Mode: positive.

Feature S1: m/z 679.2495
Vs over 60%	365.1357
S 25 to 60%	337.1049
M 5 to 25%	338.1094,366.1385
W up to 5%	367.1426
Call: Ranked ion formulas (unconfirmed): C29H43O18+ (score 0.11, explains 100%). Observed at 0.1 min.

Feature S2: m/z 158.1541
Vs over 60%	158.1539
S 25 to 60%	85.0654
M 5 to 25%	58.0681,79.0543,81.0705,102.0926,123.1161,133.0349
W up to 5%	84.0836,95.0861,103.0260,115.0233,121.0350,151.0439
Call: Losses from the precursor: H2O + NH3 to 123.1161, C4H8 to 102.0926. Ranked ion formulas (unconfirmed): C9H20NO+ (score 0.87, explains 49%). Top candidate: [M+H]+ of C9H19NO. Under C9H20NO+: fragment formulas: 123.1161 C9H15+, 102.0926 C5H12NO+, 95.0861 C7H11+, 85.0654 C5H9O+, 81.0705 C6H9+, 79.0543 C6H7+. Observed at 0.3 min.

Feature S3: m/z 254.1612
Vs over 60%	195.1127 [C10H15N2O2+]
S 25 to 60%	167.1178 [C9H15N2O+]
M 5 to 25%	98.0608 [C5H8NO+],125.0714 [C6H9N2O+],194.1293 [C10H16N3O+],196.1165,254.1617 [precursor]
W up to 5%	70.0656,84.0451,161.0289
Call: [M+H]+ of C11H19N5O2; a weak lead is Verpacamide A, NC(N)=NCCCC1NC(=O)C2CCCN2C1=O or something close to it. Likely class: Carboxylic acids and derivatives. (p = 0.67). Observed at 0.3 min.
Possible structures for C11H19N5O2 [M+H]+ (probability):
- Verpacamide A, NC(N)=NCCCC1NC(=O)C2CCCN2C1=O (67%)
- other (33%)

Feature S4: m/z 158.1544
Vs over 60%	158.1542 [precursor]
S 25 to 60%	85.0652 [C5H9O+]
M 5 to 25%	58.0678,79.0559 [C6H7+],81.0711 [C6H9+],95.0865 [C7H11+],123.1170 [C9H15+],140.1441 [C9H18N+]
W up to 5%	67.0562 [C5H7+],82.0717,84.0818 [C5H10N+],86.0664,102.0906 [C5H12NO+],124.1207
Call: [M+H]+ of C9H19NO; best candidate, uncertain: 2,2,6,6-Tetramethyl-4-piperidinol, CC1(C)CC(O)CC(C)(C)N1. (p = 0.54). Observed at 0.3 min.
Possible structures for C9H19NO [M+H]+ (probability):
- 2,2,6,6-Tetramethyl-4-piperidinol, CC1(C)CC(O)CC(C)(C)N1 (54%)
- 6-ethyl-2,2-dimethylpiperidin-4-ol, CCC1CC(O)CC(C)(C)N1 (6%)
- 5-amino-1,3,3-trimethylcyclohexan-1-ol, CC1(C)CC(N)CC(C)(O)C1 (3%)
- other (37%)

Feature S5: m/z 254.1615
Vs over 60%	195.1130 [C10H15N2O2+]
S 25 to 60%	167.1182 [C9H15N2O+]
M 5 to 25%	98.0606 [C5H8NO+],125.0711 [C6H9N2O+],194.1292 [C10H16N3O+],196.1159,254.1613 [precursor]
Call: [M+H]+ of C11H19N5O2; a weak lead is Verpacamide A, NC(N)=NCCCC1NC(=O)C2CCCN2C1=O or something close to it. Likely class: Carboxylic acids and derivatives. (p = 0.59). Observed at 0.4 min.
Possible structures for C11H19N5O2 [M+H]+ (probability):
- Verpacamide A, NC(N)=NCCCC1NC(=O)C2CCCN2C1=O (59%)
- other (41%)

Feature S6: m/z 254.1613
Vs over 60%	195.1129 [C10H15N2O2+]
S 25 to 60%	167.1180 [C9H15N2O+]
M 5 to 25%	98.0604 [C5H8NO+],125.0710 [C6H9N2O+],196.1162,254.1613 [precursor]
W up to 5%	70.0664,194.1291 [C10H16N3O+]
Call: [M+H]+ of C11H19N5O2; a weak lead is Verpacamide A, NC(N)=NCCCC1NC(=O)C2CCCN2C1=O or something close to it. Likely class: Carboxylic acids and derivatives. (p = 0.68). Observed at 0.4 min.
Possible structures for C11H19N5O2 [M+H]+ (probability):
- Verpacamide A, NC(N)=NCCCC1NC(=O)C2CCCN2C1=O (68%)
- other (32%)

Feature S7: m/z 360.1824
Vs over 60%	105.0339 [C7H5O+],163.0764 [C10H11O2+]
M 5 to 25%	106.0377,164.0811,179.1171,197.1282,198.1323,209.0680
W up to 5%	157.0861 [C8H13O3+],216.1230,225.1121
Call: [M+NH4]+ of C20H22O5; best candidate, uncertain: Di(propylene glycol) dibenzoate, CC(COCC(C)OC(=O)c1ccccc1)OC(=O)c1ccccc1. (p = 0.61). Observed at 0.7 min.
Possible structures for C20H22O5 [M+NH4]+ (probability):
- Di(propylene glycol) dibenzoate, CC(COCC(C)OC(=O)c1ccccc1)OC(=O)c1ccccc1 (61%)
- 2-(2-benzoyloxypropoxy)propyl benzoate, CC(COC(=O)c1ccccc1)OCC(C)OC(=O)c1ccccc1 (14%)
- 2-(1-benzoyloxypropan-2-yloxy)propyl benzoate, CC(COC(=O)c1ccccc1)OC(C)COC(=O)c1ccccc1 (6%)
- 3-(3-benzoyloxypropoxy)propyl benzoate, O=C(OCCCOCCCOC(=O)c1ccccc1)c1ccccc1 (4%)
- other (15%)

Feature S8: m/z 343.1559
Vs over 60%	105.0349 [C7H5O+],163.0763 [C10H11O2+]
S 25 to 60%	158.0856
M 5 to 25%	136.0765,157.0847 [C8H13O3+],164.0800,216.0343,231.0546,261.1254 [C19H17O+],280.1547
W up to 5%	98.0632,106.0394,154.0738
Call: [M+H]+ of C20H22O5; a weak lead is Di(propylene glycol) dibenzoate, CC(COCC(C)OC(=O)c1ccccc1)OC(=O)c1ccccc1 or something close to it. A better scan would help confirm this. (p = 0.57). Observed at 0.8 min.
Possible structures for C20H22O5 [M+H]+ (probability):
- Di(propylene glycol) dibenzoate, CC(COCC(C)OC(=O)c1ccccc1)OC(=O)c1ccccc1 (35%)
- 2-(2-benzoyloxypropoxy)propyl benzoate, CC(COC(=O)c1ccccc1)OCC(C)OC(=O)c1ccccc1 (20%)
- 3-(3-benzoyloxypropoxy)propyl benzoate, O=C(OCCCOCCCOC(=O)c1ccccc1)c1ccccc1 (11%)
- 3-(2-benzoyloxypropoxy)propyl benzoate, CC(COCCCOC(=O)c1ccccc1)OC(=O)c1ccccc1 (4%)
- other (30%)

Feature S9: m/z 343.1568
Vs over 60%	105.0340 [C7H5O+],163.0761 [C10H11O2+]
S 25 to 60%	158.0854
M 5 to 25%	98.0615,106.0373,136.0766,154.0732,155.0807,157.0834,164.0797,216.0352,261.1250 [C19H17O+],280.1577
W up to 5%	147.0417
Call: [M+H]+ of C20H22O5; a weak lead is Di(propylene glycol) dibenzoate, CC(COCC(C)OC(=O)c1ccccc1)OC(=O)c1ccccc1 or something close to it. A better scan would help confirm this. (p = 0.62). Observed at 0.9 min.
Possible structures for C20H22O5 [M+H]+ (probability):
- Di(propylene glycol) dibenzoate, CC(COCC(C)OC(=O)c1ccccc1)OC(=O)c1ccccc1 (28%)
- 2-(2-benzoyloxypropoxy)propyl benzoate, CC(COC(=O)c1ccccc1)OCC(C)OC(=O)c1ccccc1 (17%)
- 3-(3-benzoyloxypropoxy)propyl benzoate, O=C(OCCCOCCCOC(=O)c1ccccc1)c1ccccc1 (9%)
- other (46%)

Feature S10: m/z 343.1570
Vs over 60%	105.0344 [C7H5O+],163.0768 [C10H11O2+]
S 25 to 60%	158.0858,183.1009 [C10H15O3+]
M 5 to 25%	136.0774,157.0833,280.1605
W up to 5%	98.0611,154.0744,159.0884,164.0788,211.1105,217.0769,261.1241
Call: [M+H]+ of C20H22O5; best candidate, uncertain: Di(propylene glycol) dibenzoate, CC(COCC(C)OC(=O)c1ccccc1)OC(=O)c1ccccc1. (p = 0.55). Observed at 0.9 min.
Possible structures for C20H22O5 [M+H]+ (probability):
- Di(propylene glycol) dibenzoate, CC(COCC(C)OC(=O)c1ccccc1)OC(=O)c1ccccc1 (55%)
- 2-(2-benzoyloxypropoxy)propyl benzoate, CC(COC(=O)c1ccccc1)OCC(C)OC(=O)c1ccccc1 (20%)
- 3-(3-benzoyloxypropoxy)propyl benzoate, O=C(OCCCOCCCOC(=O)c1ccccc1)c1ccccc1 (6%)
- 2-(1-benzoyloxypropan-2-yloxy)propyl benzoate, CC(COC(=O)c1ccccc1)OC(C)COC(=O)c1ccccc1 (6%)
- other (13%)

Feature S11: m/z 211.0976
Vs over 60%	105.0350 [C7H5O+ benzoyl]
S 25 to 60%	149.0604 [C9H9O2+ (piece *CCOC(=O)c1ccccc1)]
M 5 to 25%	77.0409,95.0498 [C6H7O+],106.0388,150.0619
Call: Likely 2-(2-Hydroxyethoxy)ethyl benzoate, O=C(OCCOCCO)c1ccccc1 (C11H14O4, [M+H]+). Likely class: Benzene and substituted derivatives. (p = 0.75). Observed at 1.2 min.
Possible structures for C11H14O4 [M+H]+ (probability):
- 2-(2-Hydroxyethoxy)ethyl benzoate, O=C(OCCOCCO)c1ccccc1 (75%)
- other (25%)

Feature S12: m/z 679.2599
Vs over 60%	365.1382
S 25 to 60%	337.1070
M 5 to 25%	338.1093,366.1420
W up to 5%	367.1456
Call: Ranked ion formulas (unconfirmed): C33H43O15+ (score 0.41, explains 100%). Observed at 1.2 min.

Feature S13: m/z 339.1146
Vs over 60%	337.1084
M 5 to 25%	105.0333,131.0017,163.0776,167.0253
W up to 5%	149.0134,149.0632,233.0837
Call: [M+Na]+ of C18H18O5; best candidate, uncertain: Diethylene glycol dibenzoate, O=C(OCCOCCOC(=O)c1ccccc1)c1ccccc1. The selected precursor is its M+2 isotope peak. (p = 0.52). Observed at 1.4 min.

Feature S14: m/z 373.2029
Vs over 60%	193.1351 [C11H17N2O+],211.1468
M 5 to 25%	149.0606 [C9H9O2+],194.1417,212.1524,373.2038
W up to 5%	129.1027,257.0726
Call: Best ion formula, uncertain: C17H29N2O7+. (p = 0.61). Observed at 1.7 min.

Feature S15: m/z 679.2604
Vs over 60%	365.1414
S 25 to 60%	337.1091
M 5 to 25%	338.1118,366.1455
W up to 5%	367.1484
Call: Ranked ion formulas (unconfirmed): C33H43O15+ (score 0.46, explains 96%). Observed at 1.7 min.

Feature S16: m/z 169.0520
Vs over 60%	111.0095 [C5H3O3+]
S 25 to 60%	126.0332,141.0562 [C7H9O3+]
M 5 to 25%	68.9996,84.9610,111.0442 [C6H7O2+],124.0161
W up to 5%	81.0334 [C5H5O+],96.0204,98.0393,112.0131,154.0273
Call: [M+H]+ of C8H8O4; best candidate, uncertain: 2,6-Dimethoxyquinone, COC1=CC(=O)C=C(OC)C1=O. Likely class: Organooxygen compounds. (p = 0.60). Observed at 1.7 min.
Possible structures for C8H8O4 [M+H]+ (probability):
- 2,6-Dimethoxyquinone, COC1=CC(=O)C=C(OC)C1=O (60%)
- 2,5-Dimethoxy-1,4-benzoquinone, COC1=CC(=O)C(OC)=CC1=O (14%)
- 4,5-dimethoxycyclohexa-3,5-diene-1,2-dione, COC1=CC(=O)C(=O)C=C1OC (5%)
- 3,5-dimethoxycyclohexa-3,5-diene-1,2-dione, COC1=CC(=O)C(=O)C(OC)=C1 (4%)
- other (17%)

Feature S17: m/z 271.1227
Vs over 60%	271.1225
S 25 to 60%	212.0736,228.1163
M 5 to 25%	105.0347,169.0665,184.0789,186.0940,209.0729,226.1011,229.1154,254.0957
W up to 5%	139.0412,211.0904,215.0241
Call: Best ion formula, uncertain: C14H15N4O2+. A better scan would help confirm this. Observed at 1.7 min.

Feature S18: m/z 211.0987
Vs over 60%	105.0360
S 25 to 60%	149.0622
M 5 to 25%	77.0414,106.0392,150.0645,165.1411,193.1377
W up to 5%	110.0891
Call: Best ion formula, uncertain: C11H15O4+. A better scan would help confirm this. Much of the strong signal is not assigned to this ion. Observed at 1.8 min.

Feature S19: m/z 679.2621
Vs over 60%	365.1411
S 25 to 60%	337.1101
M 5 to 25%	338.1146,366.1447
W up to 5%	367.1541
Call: Ranked ion formulas (unconfirmed): C33H43O15+ (score 0.38, explains 100%). Observed at 1.8 min.

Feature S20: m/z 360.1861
Vs over 60%	105.0356 [C7H5O+],163.0778
S 25 to 60%	181.0512 [C9H9O4+]
M 5 to 25%	106.0385,164.0810
W up to 5%	182.0570,215.0236
Call: Ion formula C20H26NO5+; adduct and structure open. Likely class: Benzene and substituted derivatives. (p = 0.92). Observed at 1.8 min.

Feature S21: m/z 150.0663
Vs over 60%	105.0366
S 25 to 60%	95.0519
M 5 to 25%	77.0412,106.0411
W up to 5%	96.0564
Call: Ion C7H8N3O+, likely [M+H]+ of C7H7N3O; structure open. Much of the strong signal is not assigned to this ion. Observed at 2.2 min.

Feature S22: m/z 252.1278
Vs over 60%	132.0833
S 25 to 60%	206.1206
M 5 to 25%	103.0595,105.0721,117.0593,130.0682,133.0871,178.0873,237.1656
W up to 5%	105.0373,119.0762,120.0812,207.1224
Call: Losses from the precursor: CH2O2 to 206.1206. Ranked ion formulas (unconfirmed): C10H22NO4S+ (score 0.16, explains 78%). Observed at 2.2 min.

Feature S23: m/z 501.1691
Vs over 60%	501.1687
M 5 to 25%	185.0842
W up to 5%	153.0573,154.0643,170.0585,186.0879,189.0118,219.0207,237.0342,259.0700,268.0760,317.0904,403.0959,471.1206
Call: Ranked ion formulas (unconfirmed): C25H29N2O7S+ (score 0.12, explains 100%). Observed at 2.5 min.

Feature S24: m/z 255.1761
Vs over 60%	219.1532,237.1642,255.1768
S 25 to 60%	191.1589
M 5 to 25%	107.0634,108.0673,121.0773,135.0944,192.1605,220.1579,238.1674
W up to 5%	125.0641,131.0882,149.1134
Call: Losses from the precursor: H2O to 237.1642, 2 H2O to 219.1532, CH2O2 + H2O to 191.1589. Observed at 2.5 min.

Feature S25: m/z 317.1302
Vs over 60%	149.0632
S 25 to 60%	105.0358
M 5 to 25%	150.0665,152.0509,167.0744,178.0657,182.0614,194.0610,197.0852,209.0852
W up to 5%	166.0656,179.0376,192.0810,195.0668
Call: Best ion formula, uncertain: C18H19O5+. The selected precursor is its M+2 isotope peak. Observed at 2.5 min.

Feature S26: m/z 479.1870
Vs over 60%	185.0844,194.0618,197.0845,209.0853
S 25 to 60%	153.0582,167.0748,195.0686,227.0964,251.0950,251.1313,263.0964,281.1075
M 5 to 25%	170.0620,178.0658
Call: Ranked ion formulas (unconfirmed): C19H31N2O12+ (score 0.11, explains 100%). Observed at 2.5 min.

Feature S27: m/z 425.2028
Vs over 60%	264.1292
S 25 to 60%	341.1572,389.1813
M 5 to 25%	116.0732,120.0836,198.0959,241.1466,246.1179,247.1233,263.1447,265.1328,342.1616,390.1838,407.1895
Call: Losses from the precursor: H2O to 407.1895, 2 H2O to 389.1813. Observed at 2.7 min.

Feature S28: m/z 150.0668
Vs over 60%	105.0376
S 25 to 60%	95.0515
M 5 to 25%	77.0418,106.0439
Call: Ion C7H8N3O+, likely [M+H]+ of C7H7N3O; structure open. Much of the strong signal is not assigned to this ion. Observed at 2.8 min.

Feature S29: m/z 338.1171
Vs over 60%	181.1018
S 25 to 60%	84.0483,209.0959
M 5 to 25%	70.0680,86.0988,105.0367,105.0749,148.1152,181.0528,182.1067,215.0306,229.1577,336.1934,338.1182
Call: Ranked ion formulas (unconfirmed): C15H20N3O4S+ (score 0.18, explains 62%). Observed at 2.9 min.

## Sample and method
Species: Homo sapiens
Acquired on: maXis
Preparation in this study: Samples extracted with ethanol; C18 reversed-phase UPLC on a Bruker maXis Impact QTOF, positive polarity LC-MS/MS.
Material: feces
Method: C18 RP-UPLC maXis Impact positive mode
Clinical group: healthy late preterm infant
Repository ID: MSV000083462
